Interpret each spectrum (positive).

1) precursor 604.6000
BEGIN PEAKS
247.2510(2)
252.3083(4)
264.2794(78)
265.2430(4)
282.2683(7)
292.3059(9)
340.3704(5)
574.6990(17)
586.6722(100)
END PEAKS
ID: Composition C40H78NO2+; not identified further. This scan alone may not settle the call. tR 3853 s.

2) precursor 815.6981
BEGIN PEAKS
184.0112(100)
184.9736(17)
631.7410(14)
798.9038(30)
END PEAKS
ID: Best ion formula, uncertain: C47H96N2O6P+. tR 3859 s.

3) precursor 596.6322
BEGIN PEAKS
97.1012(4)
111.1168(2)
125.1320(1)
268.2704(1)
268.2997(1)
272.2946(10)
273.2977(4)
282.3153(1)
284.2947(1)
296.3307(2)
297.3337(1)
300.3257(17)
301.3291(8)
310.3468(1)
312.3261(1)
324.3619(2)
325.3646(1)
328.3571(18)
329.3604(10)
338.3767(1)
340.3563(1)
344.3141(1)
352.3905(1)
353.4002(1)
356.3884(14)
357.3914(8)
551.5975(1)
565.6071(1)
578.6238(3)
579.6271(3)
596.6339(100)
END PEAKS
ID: Best ion formula, uncertain: C39H82NO2+. (p = 0.84). tR 3846 s.
Peak formulas, by exact mass: 596.6339 C39H82NO2+ precursor | 578.6238 C39H80NO+ (loss of H2O) | 356.3884 C23H50NO+ | 340.3563 C22H46NO+ | 328.3571 C21H46NO+ | 324.3619 C22H46N+ | 312.3261 C20H42NO+ | 300.3257 C19H42NO+ | 296.3307 C20H42N+ | 272.2946 C17H38NO+ | 268.2997 C18H38N+ | 111.1168 C8H15+ | 97.1012 C7H13+

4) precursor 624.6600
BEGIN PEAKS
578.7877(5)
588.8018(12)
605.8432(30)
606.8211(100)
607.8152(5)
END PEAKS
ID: Best ion formula, uncertain: C41H86NO2+. This scan alone may not settle the call. tR 3852 s.

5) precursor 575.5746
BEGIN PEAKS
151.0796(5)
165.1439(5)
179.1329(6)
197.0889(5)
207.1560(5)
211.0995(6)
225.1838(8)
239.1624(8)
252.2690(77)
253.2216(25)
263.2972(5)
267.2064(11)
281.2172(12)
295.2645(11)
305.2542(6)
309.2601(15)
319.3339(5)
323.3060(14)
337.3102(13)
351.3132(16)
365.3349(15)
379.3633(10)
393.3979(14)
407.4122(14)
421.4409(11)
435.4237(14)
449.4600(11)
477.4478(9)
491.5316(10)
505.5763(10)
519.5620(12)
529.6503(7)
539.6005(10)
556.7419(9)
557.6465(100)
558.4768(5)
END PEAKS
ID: Composition C39H75O2+; not identified further. Another ion of the same compound would help confirm this. Much of the strong signal is not assigned to this ion. tR 3863 s.

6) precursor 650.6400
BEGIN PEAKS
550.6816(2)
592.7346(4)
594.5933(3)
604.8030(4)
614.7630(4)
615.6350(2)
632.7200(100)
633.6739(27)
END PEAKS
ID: Best ion formula, uncertain: C42H84NO3+. This scan alone may not settle the call. Much of the strong signal is not assigned to this ion. tR 3854 s.

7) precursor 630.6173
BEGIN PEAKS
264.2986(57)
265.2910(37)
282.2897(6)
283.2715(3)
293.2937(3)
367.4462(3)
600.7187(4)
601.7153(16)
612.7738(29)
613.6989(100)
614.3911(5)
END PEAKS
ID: Composition C42H80NO2+; not identified further. This scan alone may not settle the call. Much of the strong signal is not assigned to this ion. tR 3852 s.

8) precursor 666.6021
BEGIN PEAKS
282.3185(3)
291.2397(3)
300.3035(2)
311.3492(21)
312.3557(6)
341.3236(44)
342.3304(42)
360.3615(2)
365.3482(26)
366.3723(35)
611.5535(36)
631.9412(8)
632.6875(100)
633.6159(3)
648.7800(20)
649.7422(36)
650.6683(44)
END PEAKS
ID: Composition C41H80NO5+; not identified further. This scan alone may not settle the call. Much of the strong signal is not assigned to this ion. tR 3862 s.

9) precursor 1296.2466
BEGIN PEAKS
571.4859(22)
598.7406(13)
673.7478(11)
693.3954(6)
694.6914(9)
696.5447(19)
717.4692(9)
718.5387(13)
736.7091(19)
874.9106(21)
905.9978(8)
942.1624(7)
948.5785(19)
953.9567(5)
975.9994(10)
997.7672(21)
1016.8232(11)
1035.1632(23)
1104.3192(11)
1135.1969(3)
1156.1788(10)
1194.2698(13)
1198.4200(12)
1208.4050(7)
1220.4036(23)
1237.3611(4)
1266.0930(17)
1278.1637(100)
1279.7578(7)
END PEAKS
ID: Best ion formula, uncertain: C84H163N2O6+. Another ion of the same compound would help confirm this. Much of the strong signal is not assigned to this ion. tR 3856 s.

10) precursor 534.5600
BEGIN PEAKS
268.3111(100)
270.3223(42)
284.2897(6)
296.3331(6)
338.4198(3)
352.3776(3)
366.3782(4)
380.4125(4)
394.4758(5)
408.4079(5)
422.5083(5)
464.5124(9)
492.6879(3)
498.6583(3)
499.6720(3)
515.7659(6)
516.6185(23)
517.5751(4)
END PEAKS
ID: Best ion formula, uncertain: C36H72NO+. (p = 0.74). tR 3860 s.
Peak formulas, by exact mass: 296.3331 C20H42N+
Candidates for C36H71NO [M+H]+, with the chance of each: N-[(Z)-octadec-9-enyl]octadecanamide, CCCCCCCCC=CCCCCCCCCNC(=O)CCCCCCCCCCCCCCCCC, p=0.11 | N-octadecyloctadec-9-enamide, CCCCCCCCC=CCCCCCCCC(=O)NCCCCCCCCCCCCCCCCCC, p=0.07 | not listed, p=0.82

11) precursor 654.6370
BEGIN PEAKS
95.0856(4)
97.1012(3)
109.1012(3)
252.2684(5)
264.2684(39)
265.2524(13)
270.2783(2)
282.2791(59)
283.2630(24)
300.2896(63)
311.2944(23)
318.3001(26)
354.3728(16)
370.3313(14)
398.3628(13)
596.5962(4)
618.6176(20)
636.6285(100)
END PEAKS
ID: Likely the lipid Cer 41:0;O3 (C41H83NO4, [M+H]+). (p = 0.77). tR 3847 s.
Peak formulas, by exact mass: 636.6285 C41H82NO3+ (loss of H2O) | 618.6176 C41H80NO2+ (loss of 2 H2O) | 596.5962 C38H78NO3+ (loss of C3H6O) | 398.3628 C24H48NO3+ | 370.3313 C22H44NO3+ | 354.3728 C23H48NO+ | 318.3001 C18H40NO3+ | 311.2944 C20H39O2+ | 300.2896 C18H38NO2+ | 283.2630 C18H35O2+ | 282.2791 C18H36NO+ | 265.2524 C18H33O+ | 264.2684 C18H34N+ | 252.2684 C17H34N+

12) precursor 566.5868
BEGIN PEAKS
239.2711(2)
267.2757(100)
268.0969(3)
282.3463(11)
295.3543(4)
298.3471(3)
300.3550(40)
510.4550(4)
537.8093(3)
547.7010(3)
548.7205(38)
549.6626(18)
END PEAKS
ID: Composition C37H76NO2+; not identified further. This scan alone may not settle the call. Much of the strong signal is not assigned to this ion. tR 3846 s.

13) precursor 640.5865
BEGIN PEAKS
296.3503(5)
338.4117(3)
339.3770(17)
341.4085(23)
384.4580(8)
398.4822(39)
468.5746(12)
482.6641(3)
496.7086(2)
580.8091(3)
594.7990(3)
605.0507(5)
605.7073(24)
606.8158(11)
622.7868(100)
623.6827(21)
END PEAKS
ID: Best ion formula, uncertain: C39H78NO5+. Much of the strong signal is not assigned to this ion. tR 3851 s.

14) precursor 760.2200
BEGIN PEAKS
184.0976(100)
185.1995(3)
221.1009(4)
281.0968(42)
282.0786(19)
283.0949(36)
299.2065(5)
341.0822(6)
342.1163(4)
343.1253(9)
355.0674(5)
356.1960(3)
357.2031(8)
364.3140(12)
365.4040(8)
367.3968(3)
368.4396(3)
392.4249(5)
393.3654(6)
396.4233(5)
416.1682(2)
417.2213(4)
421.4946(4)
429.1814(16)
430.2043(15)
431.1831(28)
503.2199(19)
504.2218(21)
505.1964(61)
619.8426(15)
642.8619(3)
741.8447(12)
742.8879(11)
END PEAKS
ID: Likely siloxane background ion. This scan alone may not settle the call. (p = 0.92). tR 3845 s.

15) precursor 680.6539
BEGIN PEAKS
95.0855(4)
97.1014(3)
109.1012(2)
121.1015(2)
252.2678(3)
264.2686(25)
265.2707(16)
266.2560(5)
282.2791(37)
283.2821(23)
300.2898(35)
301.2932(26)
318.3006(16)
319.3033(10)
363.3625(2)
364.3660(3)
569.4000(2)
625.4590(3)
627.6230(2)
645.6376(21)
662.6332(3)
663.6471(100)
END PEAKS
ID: Composition C43H86NO4+; not identified further. tR 3848 s.

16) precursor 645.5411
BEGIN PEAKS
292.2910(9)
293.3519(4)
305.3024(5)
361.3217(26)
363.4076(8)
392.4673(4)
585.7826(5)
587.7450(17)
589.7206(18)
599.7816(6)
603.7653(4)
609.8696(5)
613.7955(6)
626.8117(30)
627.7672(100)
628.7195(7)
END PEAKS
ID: Composition C39H74NaO5+; not identified further. This scan alone may not settle the call. tR 3849 s.

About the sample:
Organism or sample type: Homo sapiens
Mass spectrometer: LTQ Orbitrap Velos
Sample: material: primary human airway epithelial cells; time: 36 h; method: lipidomics LC-MS/MS positive mode, HSS T3 column, LTQ Orbitrap Velos; treatment: mock infection
Title: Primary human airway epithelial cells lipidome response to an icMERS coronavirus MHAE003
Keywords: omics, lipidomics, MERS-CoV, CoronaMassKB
